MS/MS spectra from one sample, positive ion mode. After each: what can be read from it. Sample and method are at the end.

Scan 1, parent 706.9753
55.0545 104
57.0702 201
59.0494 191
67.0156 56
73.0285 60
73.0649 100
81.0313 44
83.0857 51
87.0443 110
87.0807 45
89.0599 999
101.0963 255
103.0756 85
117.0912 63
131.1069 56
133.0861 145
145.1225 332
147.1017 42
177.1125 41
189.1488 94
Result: Low-mass fragments fit 145.1225 C8H17O2+, 133.0861 C6H13O3+, 131.1069 C7H15O2+, 117.0912 C6H13O2+, 103.0756 C5H11O2+, 101.0963 C6H13O+, 89.0599 C4H9O2+, 87.0443 C4H7O2+, 83.0857 C6H11+, 73.0649 C4H9O+, 73.0285 C3H5O2+, 59.0494 C3H7O+, 57.0702 C4H9+, 55.0545 C4H7+. Commonly read as 89.0599 (polyethylene glycol unit), though other structures fit. No formula scored well. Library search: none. RT = 19.3 min

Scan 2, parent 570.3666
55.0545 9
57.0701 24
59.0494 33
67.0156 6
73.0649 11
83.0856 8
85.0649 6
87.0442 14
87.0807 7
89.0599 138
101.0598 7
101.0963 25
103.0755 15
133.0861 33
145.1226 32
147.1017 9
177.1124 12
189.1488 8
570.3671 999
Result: Low-mass fragments fit 145.1226 C8H17O2+, 133.0861 C6H13O3+, 103.0755 C5H11O2+, 101.0963 C6H13O+, 89.0599 C4H9O2+, 87.0442 C4H7O2+, 83.0856 C6H11+, 73.0649 C4H9O+, 59.0494 C3H7O+, 57.0701 C4H9+, 55.0545 C4H7+. Commonly read as 133.0861 (polyethylene glycol unit), 89.0599 (polyethylene glycol unit), though other structures fit. Formula candidates: C30H52NO9+ (97% of fragment height). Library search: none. RT = 19.3 min

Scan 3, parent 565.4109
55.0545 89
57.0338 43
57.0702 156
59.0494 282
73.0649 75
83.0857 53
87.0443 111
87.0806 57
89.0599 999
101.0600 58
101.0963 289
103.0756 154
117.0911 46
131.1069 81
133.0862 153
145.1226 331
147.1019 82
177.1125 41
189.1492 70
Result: Formula candidates: C33H57O7+ (100% of fragment height). Top candidate: [M+H]+ of C33H56O7. If C33H57O7+: fragments: 189.1492 C10H21O3+, 147.1019 C7H15O3+, 145.1226 C8H17O2+, 131.1069 C7H15O2+, 117.0911 C6H13O2+, 103.0756 C5H11O2+, 101.0963 C6H13O+, 101.0600 C5H9O2+, 87.0806 C5H11O+, 87.0443 C4H7O2+, 83.0857 C6H11+, 73.0649 C4H9O+, 59.0494 C3H7O+, 57.0702 C4H9+, 57.0338 C3H5O+, 55.0545 C4H7+. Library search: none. RT = 19.4 min

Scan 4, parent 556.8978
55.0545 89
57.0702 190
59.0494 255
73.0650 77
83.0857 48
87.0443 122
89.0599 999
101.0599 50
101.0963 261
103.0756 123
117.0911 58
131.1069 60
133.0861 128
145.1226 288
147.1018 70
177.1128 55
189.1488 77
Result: Low-mass fragments fit 145.1226 C8H17O2+, 133.0861 C6H13O3+, 131.1069 C7H15O2+, 103.0756 C5H11O2+, 101.0963 C6H13O+, 89.0599 C4H9O2+, 87.0443 C4H7O2+, 73.0650 C4H9O+, 59.0494 C3H7O+, 57.0702 C4H9+, 55.0545 C4H7+. Commonly read as 89.0599 (polyethylene glycol unit), though other structures fit. No formula scored well. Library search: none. RT = 19.4 min

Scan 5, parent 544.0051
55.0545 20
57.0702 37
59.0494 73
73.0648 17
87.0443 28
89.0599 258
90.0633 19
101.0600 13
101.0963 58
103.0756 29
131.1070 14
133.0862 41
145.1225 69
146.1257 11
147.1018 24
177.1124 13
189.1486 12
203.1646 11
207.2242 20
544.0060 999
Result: Low-mass fragments fit 147.1018 C7H15O3+, 133.0862 C6H13O3+, 131.1070 C7H15O2+, 103.0756 C5H11O2+, 101.0963 C6H13O+, 101.0600 C5H9O2+, 89.0599 C4H9O2+, 87.0443 C4H7O2+, 59.0494 C3H7O+, 57.0702 C4H9+, 55.0545 C4H7+. Commonly read as 133.0862 (polyethylene glycol unit), 89.0599 (polyethylene glycol unit), though other structures fit. No formula scored well. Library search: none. RT = 19.4 min

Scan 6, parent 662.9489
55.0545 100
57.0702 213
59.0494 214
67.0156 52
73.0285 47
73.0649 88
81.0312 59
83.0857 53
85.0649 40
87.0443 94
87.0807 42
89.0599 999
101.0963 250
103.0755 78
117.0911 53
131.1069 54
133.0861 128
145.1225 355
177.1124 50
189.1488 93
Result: Low-mass fragments fit 145.1225 C8H17O2+, 131.1069 C7H15O2+, 103.0755 C5H11O2+, 101.0963 C6H13O+, 89.0599 C4H9O2+, 87.0443 C4H7O2+, 83.0857 C6H11+, 73.0649 C4H9O+, 59.0494 C3H7O+, 57.0702 C4H9+, 55.0545 C4H7+. Commonly read as 89.0599 (polyethylene glycol unit), though other structures fit. No formula scored well. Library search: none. RT = 19.4 min

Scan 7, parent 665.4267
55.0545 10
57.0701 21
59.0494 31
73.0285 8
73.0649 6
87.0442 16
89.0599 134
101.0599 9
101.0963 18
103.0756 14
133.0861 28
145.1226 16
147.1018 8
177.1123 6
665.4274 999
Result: Formula candidates: C37H61O10+ (100% of fragment height). Top candidate: [M+H]+ of C37H60O10. If C37H61O10+: assigned ions: 147.1018 C7H15O3+, 145.1226 C8H17O2+, 103.0756 C5H11O2+, 101.0963 C6H13O+, 101.0599 C5H9O2+, 87.0442 C4H7O2+, 73.0649 C4H9O+, 73.0285 C3H5O2+, 59.0494 C3H7O+, 57.0701 C4H9+, 55.0545 C4H7+. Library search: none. RT = 19.4 min

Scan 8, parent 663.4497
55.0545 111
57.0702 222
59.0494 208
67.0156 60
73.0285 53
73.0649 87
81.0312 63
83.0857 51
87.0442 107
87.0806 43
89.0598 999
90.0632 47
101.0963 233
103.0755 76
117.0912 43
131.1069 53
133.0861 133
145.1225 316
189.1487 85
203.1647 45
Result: Low-mass fragments fit 131.1069 C7H15O2+, 103.0755 C5H11O2+, 101.0963 C6H13O+, 89.0598 C4H9O2+, 87.0442 C4H7O2+, 83.0857 C6H11+, 73.0649 C4H9O+, 73.0285 C3H5O2+, 59.0494 C3H7O+, 57.0702 C4H9+, 55.0545 C4H7+. Commonly read as 89.0598 (polyethylene glycol unit), though other structures fit. Formula candidates: C38H63O9+ (90% of fragment height). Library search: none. RT = 19.4 min

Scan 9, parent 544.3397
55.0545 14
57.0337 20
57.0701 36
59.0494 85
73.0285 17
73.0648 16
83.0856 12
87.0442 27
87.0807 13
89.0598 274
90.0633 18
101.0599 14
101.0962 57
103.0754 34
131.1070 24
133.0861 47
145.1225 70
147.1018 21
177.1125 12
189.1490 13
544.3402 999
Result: Formula candidates: C28H51NO7P+ (96% of fragment height). Top candidate: [M+H]+ of C28H50NO7P. If C28H51NO7P+: peaks explained: 189.1490 C10H21O3+, 147.1018 C7H15O3+, 145.1225 C8H17O2+, 131.1070 C7H15O2+, 103.0754 C5H11O2+, 101.0962 C6H13O+, 101.0599 C5H9O2+, 87.0807 C5H11O+, 87.0442 C4H7O2+, 83.0856 C6H11+, 73.0648 C4H9O+, 73.0285 C3H5O2+, 59.0494 C3H7O+, 57.0701 C4H9+, 57.0337 C3H5O+, 55.0545 C4H7+. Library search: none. RT = 19.4 min

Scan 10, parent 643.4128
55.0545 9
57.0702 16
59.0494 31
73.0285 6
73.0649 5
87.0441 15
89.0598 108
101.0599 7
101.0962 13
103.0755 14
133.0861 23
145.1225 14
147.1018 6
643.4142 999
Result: Low-mass fragments fit 147.1018 C7H15O3+, 101.0962 C6H13O+, 101.0599 C5H9O2+, 89.0598 C4H9O2+, 87.0441 C4H7O2+, 73.0285 C3H5O2+, 59.0494 C3H7O+, 57.0702 C4H9+, 55.0545 C4H7+. Commonly read as 89.0598 (polyethylene glycol unit), though other structures fit. No formula scored well. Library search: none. RT = 19.4 min

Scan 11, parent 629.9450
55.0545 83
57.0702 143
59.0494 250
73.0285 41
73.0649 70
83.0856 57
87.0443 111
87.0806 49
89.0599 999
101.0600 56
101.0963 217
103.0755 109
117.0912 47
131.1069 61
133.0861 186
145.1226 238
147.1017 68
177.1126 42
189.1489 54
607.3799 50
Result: Low-mass fragments fit 145.1226 C8H17O2+, 133.0861 C6H13O3+, 131.1069 C7H15O2+, 103.0755 C5H11O2+, 101.0963 C6H13O+, 101.0600 C5H9O2+, 89.0599 C4H9O2+, 87.0443 C4H7O2+, 83.0856 C6H11+, 73.0649 C4H9O+, 59.0494 C3H7O+, 57.0702 C4H9+, 55.0545 C4H7+. Commonly read as 133.0861 (polyethylene glycol unit), 89.0599 (polyethylene glycol unit), though other structures fit. No formula scored well. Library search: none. RT = 19.5 min

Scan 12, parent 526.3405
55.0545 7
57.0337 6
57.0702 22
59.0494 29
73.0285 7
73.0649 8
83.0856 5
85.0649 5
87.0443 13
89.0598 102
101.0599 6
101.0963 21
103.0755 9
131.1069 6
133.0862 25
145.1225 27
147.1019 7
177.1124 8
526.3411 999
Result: Low-mass fragments fit 147.1019 C7H15O3+, 133.0862 C6H13O3+, 131.1069 C7H15O2+, 103.0755 C5H11O2+, 101.0963 C6H13O+, 101.0599 C5H9O2+, 89.0598 C4H9O2+, 87.0443 C4H7O2+, 83.0856 C6H11+, 73.0649 C4H9O+, 73.0285 C3H5O2+, 59.0494 C3H7O+, 57.0702 C4H9+, 57.0337 C3H5O+, 55.0545 C4H7+. Commonly read as 133.0862 (polyethylene glycol unit), 89.0598 (polyethylene glycol unit), though other structures fit. Formula candidates: C25H52NO8S+ (100% of fragment height); C28H48NO8+ (100% of fragment height). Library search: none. RT = 19.5 min

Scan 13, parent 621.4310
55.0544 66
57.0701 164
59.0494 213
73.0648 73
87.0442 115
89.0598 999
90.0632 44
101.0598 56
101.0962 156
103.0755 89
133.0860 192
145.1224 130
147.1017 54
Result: Low-mass fragments fit 89.0598 C4H9O2+, 87.0442 C4H7O2+, 59.0494 C3H7O+, 57.0701 C4H9+, 55.0544 C4H7+. Commonly read as 89.0598 (polyethylene glycol unit), though other structures fit. Formula candidates: C31H61N2O10+ (96% of fragment height). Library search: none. RT = 19.5 min

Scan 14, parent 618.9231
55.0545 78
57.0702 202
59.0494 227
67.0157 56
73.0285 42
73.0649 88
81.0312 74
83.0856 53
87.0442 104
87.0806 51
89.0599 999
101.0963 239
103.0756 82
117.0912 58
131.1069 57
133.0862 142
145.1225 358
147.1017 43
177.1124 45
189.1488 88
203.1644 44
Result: Low-mass fragments fit 133.0862 C6H13O3+, 131.1069 C7H15O2+, 117.0912 C6H13O2+, 103.0756 C5H11O2+, 101.0963 C6H13O+, 89.0599 C4H9O2+, 87.0806 C5H11O+, 87.0442 C4H7O2+, 83.0856 C6H11+, 73.0649 C4H9O+, 59.0494 C3H7O+, 57.0702 C4H9+, 55.0545 C4H7+. Commonly read as 89.0599 (polyethylene glycol unit), though other structures fit. No formula scored well. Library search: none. RT = 19.5 min

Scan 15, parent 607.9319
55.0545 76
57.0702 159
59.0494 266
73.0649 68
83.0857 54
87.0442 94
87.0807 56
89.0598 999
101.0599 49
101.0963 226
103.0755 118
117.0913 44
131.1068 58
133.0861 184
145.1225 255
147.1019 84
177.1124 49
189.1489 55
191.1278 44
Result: Low-mass fragments fit 147.1019 C7H15O3+, 103.0755 C5H11O2+, 101.0963 C6H13O+, 89.0598 C4H9O2+, 87.0807 C5H11O+, 87.0442 C4H7O2+, 83.0857 C6H11+, 73.0649 C4H9O+, 59.0494 C3H7O+, 57.0702 C4H9+, 55.0545 C4H7+. Commonly read as 89.0598 (polyethylene glycol unit), though other structures fit. No formula scored well. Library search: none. RT = 19.5 min

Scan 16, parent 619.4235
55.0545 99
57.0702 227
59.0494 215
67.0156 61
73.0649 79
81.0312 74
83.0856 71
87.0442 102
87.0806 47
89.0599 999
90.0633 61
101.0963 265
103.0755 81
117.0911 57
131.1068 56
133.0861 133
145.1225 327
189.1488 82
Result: Low-mass fragments fit 103.0755 C5H11O2+, 101.0963 C6H13O+, 89.0599 C4H9O2+, 87.0442 C4H7O2+, 83.0856 C6H11+, 73.0649 C4H9O+, 59.0494 C3H7O+, 57.0702 C4H9+, 55.0545 C4H7+. Commonly read as 89.0599 (polyethylene glycol unit), though other structures fit. Formula candidates: C36H59O8+ (89% of fragment height). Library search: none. RT = 19.5 min

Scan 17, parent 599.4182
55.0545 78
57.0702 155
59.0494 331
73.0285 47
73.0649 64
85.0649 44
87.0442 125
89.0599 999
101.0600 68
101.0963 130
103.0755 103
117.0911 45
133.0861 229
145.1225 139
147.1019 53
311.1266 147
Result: Low-mass fragments fit 147.1019 C7H15O3+, 103.0755 C5H11O2+, 101.0963 C6H13O+, 101.0600 C5H9O2+, 89.0599 C4H9O2+, 87.0442 C4H7O2+, 73.0649 C4H9O+, 59.0494 C3H7O+, 57.0702 C4H9+, 55.0545 C4H7+. Commonly read as 89.0599 (polyethylene glycol unit), though other structures fit. Formula candidates: C33H59O9+ (94% of fragment height). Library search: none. RT = 19.5 min

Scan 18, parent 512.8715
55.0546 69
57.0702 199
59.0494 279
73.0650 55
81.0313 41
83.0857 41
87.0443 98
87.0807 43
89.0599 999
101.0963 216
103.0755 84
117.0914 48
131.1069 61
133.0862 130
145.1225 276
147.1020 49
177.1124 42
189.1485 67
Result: Low-mass fragments fit 145.1225 C8H17O2+, 133.0862 C6H13O3+, 131.1069 C7H15O2+, 103.0755 C5H11O2+, 101.0963 C6H13O+, 89.0599 C4H9O2+, 87.0443 C4H7O2+, 73.0650 C4H9O+, 59.0494 C3H7O+, 57.0702 C4H9+, 55.0546 C4H7+. Commonly read as 89.0599 (polyethylene glycol unit), though other structures fit. No formula scored well. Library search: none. RT = 19.5 min

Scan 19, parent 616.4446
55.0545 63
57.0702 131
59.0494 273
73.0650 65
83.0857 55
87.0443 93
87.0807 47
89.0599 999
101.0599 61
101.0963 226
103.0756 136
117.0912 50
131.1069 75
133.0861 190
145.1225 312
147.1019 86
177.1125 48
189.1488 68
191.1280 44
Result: Low-mass fragments fit 147.1019 C7H15O3+, 145.1225 C8H17O2+, 133.0861 C6H13O3+, 131.1069 C7H15O2+, 117.0912 C6H13O2+, 103.0756 C5H11O2+, 101.0963 C6H13O+, 101.0599 C5H9O2+, 89.0599 C4H9O2+, 87.0443 C4H7O2+, 83.0857 C6H11+, 73.0650 C4H9O+, 59.0494 C3H7O+, 57.0702 C4H9+, 55.0545 C4H7+. Commonly read as 133.0861 (polyethylene glycol unit), 89.0599 (polyethylene glycol unit), though other structures fit. Formula candidates: C33H62NO9+ (100% of fragment height). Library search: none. RT = 19.5 min

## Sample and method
MS platform: Q Exactive HF
Study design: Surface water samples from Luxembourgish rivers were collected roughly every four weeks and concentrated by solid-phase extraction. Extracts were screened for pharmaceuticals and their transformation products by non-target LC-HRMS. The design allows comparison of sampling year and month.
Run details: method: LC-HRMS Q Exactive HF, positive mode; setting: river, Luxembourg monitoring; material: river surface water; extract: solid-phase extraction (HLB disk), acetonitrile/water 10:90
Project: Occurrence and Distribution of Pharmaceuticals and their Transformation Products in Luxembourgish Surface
